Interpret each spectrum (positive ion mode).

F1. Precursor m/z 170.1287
- MAIN PEAKS, 10-100%: 57.0457 [C2H5N2+],79.0541 [C6H7+],84.0563 [C3H6N3+]
- OTHER PEAKS, 0-10%: 55.0263,56.0530,60.0547,69.0508,69.0707,70.0648,72.0448,77.0417,82.0682,85.0880,94.0640 [C6H8N+],96.0526,97.0349,122.0731
Best ion formula, uncertain: C8H16N3O+. (p = 0.68). Retention time: 0.9 min.

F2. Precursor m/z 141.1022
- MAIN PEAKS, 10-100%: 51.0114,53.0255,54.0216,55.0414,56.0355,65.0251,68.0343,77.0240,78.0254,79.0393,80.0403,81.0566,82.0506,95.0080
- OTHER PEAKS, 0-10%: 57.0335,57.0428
Ion formula C7H13N2O+; adduct and structure open. This scan alone may not settle the call. Some main peaks are unassigned, so the spectrum may be mixed. Retention time: 1.0 min.

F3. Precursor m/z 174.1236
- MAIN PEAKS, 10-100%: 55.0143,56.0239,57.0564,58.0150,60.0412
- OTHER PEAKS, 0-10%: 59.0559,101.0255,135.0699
C7H16N3O2+; most likely C7H15N3O2 as [M+H]+. No structure assigned. This scan alone may not settle the call. (p = 0.89). Retention time: 0.9 min.
Chance of each structure for C7H15N3O2 [M+H]+: butyl 2-(diaminomethylideneamino)acetate, CCCCOC(=O)CN=C(N)N: 0.27; tert-butyl 2-(diaminomethylideneamino)acetate, CC(C)(C)OC(=O)CN=C(N)N: 0.26; not listed: 0.47

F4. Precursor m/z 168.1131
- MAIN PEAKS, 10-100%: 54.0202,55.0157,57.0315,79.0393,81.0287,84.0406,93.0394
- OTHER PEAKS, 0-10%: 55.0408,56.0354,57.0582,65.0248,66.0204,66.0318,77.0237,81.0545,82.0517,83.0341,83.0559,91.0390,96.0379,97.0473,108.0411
Ion formula C8H14N3O+; adduct and structure open. This scan alone may not settle the call. Some main peaks are unassigned, so the spectrum may be mixed. Retention time: 1.0 min.

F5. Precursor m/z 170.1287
- MAIN PEAKS, 10-100%: 57.0454 [C2H5N2+],77.0368,84.0556 [C3H6N3+],85.0605
- OTHER PEAKS, 0-10%: 53.0391,54.0327,55.0555 [C4H7+],56.0501 [C3H6N+],57.0674,69.0693 [C5H9+],71.0674,79.0532 [C6H7+],81.0689 [C6H9+],82.0645 [C5H8N+],83.0701,94.0620,96.0547 [C4H6N3+],109.0616
Best ion formula, uncertain: C8H16N3O+. (p = 0.68). Retention time: 0.9 min.

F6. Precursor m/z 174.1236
- MAIN PEAKS, 10-100%: 55.0286 [C2H3N2+],57.0711 [C4H9+],57.9338,58.0291 [C2H4NO+],58.0650 [C3H8N+],60.0564,60.9863,61.9995,88.0031,91.0530,133.0615
- OTHER PEAKS, 0-10%: 135.0913
C7H16N3O2+; most likely C7H15N3O2 as [M+H]+. No structure assigned. This scan alone may not settle the call. (p = 0.87). Retention time: 0.9 min.
Chance of each structure for C7H15N3O2 [M+H]+: butyl 2-(diaminomethylideneamino)acetate, CCCCOC(=O)CN=C(N)N: 0.25; tert-butyl 2-(diaminomethylideneamino)acetate, CC(C)(C)OC(=O)CN=C(N)N: 0.23; not listed: 0.52

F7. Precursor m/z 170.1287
- MAIN PEAKS, 10-100%: 68.0480 [C4H6N+],69.0702 [C5H9+],79.0548 [C6H7+],81.0713,84.0558 [C3H6N3+]
- OTHER PEAKS, 0-10%: 53.0381 [C4H5+],55.0536 [C4H7+],56.0489 [C3H6N+],57.0439,57.0573,57.0684 [C4H9+],58.0277,58.0462,65.0391 [C5H5+],77.0383 [C6H5+],78.9713,83.0735,85.0543
Best ion formula, uncertain: C8H16N3O+. (p = 0.68). Retention time: 0.9 min.

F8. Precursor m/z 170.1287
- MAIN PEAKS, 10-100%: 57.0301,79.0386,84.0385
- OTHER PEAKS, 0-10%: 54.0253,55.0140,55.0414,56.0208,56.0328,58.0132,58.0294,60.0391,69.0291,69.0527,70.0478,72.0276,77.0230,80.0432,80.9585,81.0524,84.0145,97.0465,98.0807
Best ion formula, uncertain: C8H16N3O+. Another ion of the same compound would help confirm this. Some main peaks are unassigned, so the spectrum may be mixed. Retention time: 0.9 min.

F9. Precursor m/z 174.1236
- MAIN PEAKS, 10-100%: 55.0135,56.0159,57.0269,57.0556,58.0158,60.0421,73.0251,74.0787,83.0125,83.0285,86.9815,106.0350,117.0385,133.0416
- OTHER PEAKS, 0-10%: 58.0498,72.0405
Ion formula C7H16N3O2+; adduct and structure open. This scan alone may not settle the call. Some main peaks are unassigned, so the spectrum may be mixed. Retention time: 0.9 min.

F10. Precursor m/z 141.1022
- MAIN PEAKS, 10-100%: 53.0384 [C4H5+],54.0352 [C3H4N+],55.0539 [C4H7+],56.0501 [C3H6N+],58.0645 [C3H8N+],65.0394 [C5H5+],66.0464,67.0410,67.0532 [C5H7+],77.0381 [C6H5+],79.0538 [C6H7+],80.0551,82.0662 [C5H8N+],83.0731,91.0592,98.0925,102.0539
- OTHER PEAKS, 0-10%: 51.0254,68.0487
C7H13N2O+; most likely C7H12N2O as [M+H]+. No structure assigned. (p = 0.86). Retention time: 0.9 min.

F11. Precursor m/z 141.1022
- MAIN PEAKS, 10-100%: 50.0150,53.0253,53.0397 [C4H5+],55.0283 [C2H3N2+],55.0571,56.0492 [C3H6N+],57.0551,58.0659 [C3H8N+],65.0388 [C5H5+],67.0403,68.0490 [C4H6N+],77.0378 [C6H5+],79.0509,81.0720,82.0652 [C5H8N+],83.0699
- OTHER PEAKS, 0-10%: 54.0294,62.9797,66.0496
C7H13N2O+; most likely C7H12N2O as [M+H]+. No structure assigned. (p = 0.86). Retention time: 0.9 min.

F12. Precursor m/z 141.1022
- MAIN PEAKS, 10-100%: 53.0381 [C4H5+],54.0326 [C3H4N+],55.0546 [C4H7+],56.0501 [C3H6N+],66.0471,67.0398,68.0478,70.0646 [C4H8N+],77.0378 [C6H5+],79.0552 [C6H7+],81.0676,82.0640 [C5H8N+],89.0361
- OTHER PEAKS, 0-10%: 55.0279 [C2H3N2+],55.0411,57.0518,57.0614,93.0502
C7H13N2O+; most likely C7H12N2O as [M+H]+. No structure assigned. (p = 0.86). Retention time: 0.9 min.

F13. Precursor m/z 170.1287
- MAIN PEAKS, 10-100%: 57.0451 [C2H5N2+],79.0556 [C6H7+],81.0700 [C6H9+],84.0569
- OTHER PEAKS, 0-10%: 55.0547 [C4H7+],56.0491,57.0204,60.0550,68.0485,83.0641,85.0637 [C5H9O+],93.0576,94.0644 [C6H8N+]
Best ion formula, uncertain: C8H16N3O+. (p = 0.68). Retention time: 0.9 min.

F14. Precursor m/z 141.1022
- MAIN PEAKS, 10-100%: 51.0226 [C4H3+],53.0384 [C4H5+],55.0526,56.0509 [C3H6N+],57.0575,58.0646 [C3H8N+],62.9818,65.0417,66.0495,67.0512,68.0491 [C4H6N+],77.0384 [C6H5+],79.0521,81.0498,81.0689 [C6H9+],82.0640 [C5H8N+]
- OTHER PEAKS, 0-10%: 70.0629
C7H13N2O+; most likely C7H12N2O as [M+H]+. No structure assigned. (p = 0.86). Retention time: 1.0 min.

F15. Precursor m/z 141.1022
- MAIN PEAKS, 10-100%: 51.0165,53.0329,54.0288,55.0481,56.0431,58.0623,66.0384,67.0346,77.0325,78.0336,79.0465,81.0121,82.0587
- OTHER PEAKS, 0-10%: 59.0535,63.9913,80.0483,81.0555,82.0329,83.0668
Ion formula C7H13N2O+; adduct and structure open. This scan alone may not settle the call. Some main peaks are unassigned, so the spectrum may be mixed. Retention time: 1.0 min.

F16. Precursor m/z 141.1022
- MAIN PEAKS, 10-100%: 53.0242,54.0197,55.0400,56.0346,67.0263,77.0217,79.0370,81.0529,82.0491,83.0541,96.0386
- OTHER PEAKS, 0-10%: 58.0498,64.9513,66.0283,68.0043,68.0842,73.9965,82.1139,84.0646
Ion formula C7H13N2O+; adduct and structure open. This scan alone may not settle the call. Some main peaks are unassigned, so the spectrum may be mixed. Retention time: 0.9 min.

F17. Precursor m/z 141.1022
- MAIN PEAKS, 10-100%: 53.0387 [C4H5+],54.0424,55.0424,55.0574,56.0487 [C3H6N+],60.9372,66.0452,67.0462,68.0487 [C4H6N+],77.0381 [C6H5+],79.0554 [C6H7+],81.0694 [C6H9+],82.0648 [C5H8N+],95.0707,98.0485
- OTHER PEAKS, 0-10%: 70.0848,83.0711
C7H13N2O+; most likely C7H12N2O as [M+H]+. No structure assigned. (p = 0.84). Retention time: 0.9 min.

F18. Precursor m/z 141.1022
- MAIN PEAKS, 10-100%: 51.0203,53.0384 [C4H5+],54.0322,55.0050,55.0524,56.0502 [C3H6N+],57.0520,62.9804,66.0458,67.0417,68.0488 [C4H6N+],77.0382 [C6H5+],79.0533 [C6H7+],81.0729,82.0362,82.0640 [C5H8N+],83.0680
- OTHER PEAKS, 0-10%: 53.0248,58.0641 [C3H8N+]
C7H13N2O+; most likely C7H12N2O as [M+H]+. No structure assigned. (p = 0.85). Retention time: 1.0 min.

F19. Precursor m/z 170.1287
- MAIN PEAKS, 10-100%: 55.0536 [C4H7+],57.0454 [C2H5N2+],79.0549 [C6H7+],84.0555 [C3H6N3+]
- OTHER PEAKS, 0-10%: 53.0386 [C4H5+],55.0413,57.0690,58.0411,69.0455 [C3H5N2+],69.0688,70.0280 [C3H4NO+],77.0386,78.0429,81.0687 [C6H9+],82.0654 [C5H8N+],83.0730,85.0600,86.0570,96.0553 [C4H6N3+],98.0935,110.1043,141.1027
Best ion formula, uncertain: C8H16N3O+. (p = 0.68). Retention time: 1.0 min.

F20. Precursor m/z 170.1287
- MAIN PEAKS, 10-100%: 55.0536 [C4H7+],79.0534 [C6H7+],81.0701 [C6H9+],84.0548 [C3H6N3+]
- OTHER PEAKS, 0-10%: 53.0393 [C4H5+],56.0488 [C3H6N+],57.0441 [C2H5N2+],58.0642,69.0446 [C3H5N2+],77.0378,80.0548,85.0582,96.0522
Best ion formula, uncertain: C8H16N3O+. (p = 0.68). Retention time: 1.0 min.

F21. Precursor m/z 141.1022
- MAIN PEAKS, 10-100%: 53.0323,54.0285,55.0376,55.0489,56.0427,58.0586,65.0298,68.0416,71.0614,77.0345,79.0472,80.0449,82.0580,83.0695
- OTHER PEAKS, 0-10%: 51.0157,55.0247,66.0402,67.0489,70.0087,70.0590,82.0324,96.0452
Ion formula C7H13N2O+; adduct and structure open. This scan alone may not settle the call. Some main peaks are unassigned, so the spectrum may be mixed. Retention time: 1.0 min.

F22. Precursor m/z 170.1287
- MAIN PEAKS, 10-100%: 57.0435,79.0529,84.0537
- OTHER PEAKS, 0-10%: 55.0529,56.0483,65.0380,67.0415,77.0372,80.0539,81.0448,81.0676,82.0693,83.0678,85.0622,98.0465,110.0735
Best ion formula, uncertain: C8H16N3O+. Some main peaks are unassigned, so the spectrum may be mixed. Retention time: 1.0 min.

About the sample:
Species named by the depositors: Marine sponges, algae and tunicates
Study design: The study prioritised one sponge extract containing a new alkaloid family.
Sample: material: marine sponge n-BuOH extract; extract: n-BuOH partition of EtOH extract; method: UPLC-QTOF MS/MS, Agilent 6545
Study: Marine Specimens Lab
